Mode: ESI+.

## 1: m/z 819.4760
* 67.955/5.21
* 69.955/4.46
* 93.862/5.41
* 107.942/5.28
* 146.982/23.00
* 168.171/6.04
* 175.055/5.84
* 177.971/6.84
* 207.966/5.77
* 229.268/5.71
* 236.079/5.79
* 261.175/5.76
* 264.836/5.43
* 321.143/24.50 = C12H27NaO6P+
* 326.993/5.52
* 384.925/6.11
* 421.232/100.00 = C18H39NaO7P+
* 587.343/6.99 = C25H58NaO9P2+
Best ion formula, uncertain: C36H78NaO14P2+. RT = 394 s

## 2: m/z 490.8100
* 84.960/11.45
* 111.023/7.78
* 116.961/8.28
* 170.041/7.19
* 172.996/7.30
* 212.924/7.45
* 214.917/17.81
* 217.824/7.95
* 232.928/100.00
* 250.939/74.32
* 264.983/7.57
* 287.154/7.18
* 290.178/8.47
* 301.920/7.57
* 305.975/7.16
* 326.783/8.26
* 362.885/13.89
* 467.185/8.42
Likely inorganic or metal-containing ion. RT = 723 s

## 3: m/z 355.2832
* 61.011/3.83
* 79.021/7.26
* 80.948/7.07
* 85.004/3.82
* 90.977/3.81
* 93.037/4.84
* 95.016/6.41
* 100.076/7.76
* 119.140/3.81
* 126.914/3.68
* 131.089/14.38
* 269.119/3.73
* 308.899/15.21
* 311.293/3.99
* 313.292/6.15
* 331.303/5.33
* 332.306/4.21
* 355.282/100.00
Composition C19H40NaO4+; not identified further. Another ion of the same compound would help confirm this. RT = 446 s

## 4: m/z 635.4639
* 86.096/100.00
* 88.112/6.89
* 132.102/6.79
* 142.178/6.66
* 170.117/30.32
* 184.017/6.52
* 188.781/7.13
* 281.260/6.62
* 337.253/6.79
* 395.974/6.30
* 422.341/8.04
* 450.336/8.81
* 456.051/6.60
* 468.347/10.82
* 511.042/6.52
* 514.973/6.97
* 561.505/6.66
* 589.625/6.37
Small ions: 132.102 C6H14NO2+, 88.112 C5H14N+, 86.096 C5H12N+. Often a marker: 86.096 (leucine or isoleucine immonium); isomers are possible. Ranked ion formulas (unconfirmed): C36H63N2O7+ (55% of fragment height). RT = 336 s

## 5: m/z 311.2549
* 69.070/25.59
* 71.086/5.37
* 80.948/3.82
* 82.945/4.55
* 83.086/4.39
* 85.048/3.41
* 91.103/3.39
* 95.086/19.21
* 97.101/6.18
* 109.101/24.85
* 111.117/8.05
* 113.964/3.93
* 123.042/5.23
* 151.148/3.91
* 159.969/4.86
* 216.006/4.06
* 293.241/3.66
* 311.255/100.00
Small ions: 111.117 C8H15+, 109.101 C8H13+, 97.101 C7H13+, 95.086 C7H11+, 83.086 C6H11+, 71.086 C5H11+, 69.070 C5H9+. RT = 455 s

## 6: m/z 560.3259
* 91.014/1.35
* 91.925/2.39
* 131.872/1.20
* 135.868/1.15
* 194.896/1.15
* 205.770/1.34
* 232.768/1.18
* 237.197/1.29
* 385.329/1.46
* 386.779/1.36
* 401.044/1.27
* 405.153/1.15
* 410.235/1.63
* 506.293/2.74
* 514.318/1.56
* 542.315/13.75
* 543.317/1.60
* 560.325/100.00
Losses from the precursor: H2O to 542.315, CH2O2 to 514.318, 3 H2O to 506.293. Ranked ion formulas (unconfirmed): C31H47ClN3O4+ (43% of fragment height). RT = 315 s

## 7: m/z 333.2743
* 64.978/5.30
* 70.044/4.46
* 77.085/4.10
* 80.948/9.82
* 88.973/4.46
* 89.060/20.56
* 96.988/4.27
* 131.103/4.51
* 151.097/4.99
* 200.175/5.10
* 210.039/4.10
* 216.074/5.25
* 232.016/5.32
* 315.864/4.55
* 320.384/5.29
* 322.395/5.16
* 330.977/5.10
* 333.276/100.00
Small ions: 89.060 C4H9O2+. Often a marker: 89.060 (polyethylene glycol unit); isomers are possible. RT = 454 s

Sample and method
Mass spectrometer: Q Exactive
This injection: run type: standard; method: C18 reverse phase, positive ESI, Q Exactive; material: cholic acid conjugated with Leu
Title: ONR Primary Bile acids
Keywords: GNPS, Metabolomics, Bile acids
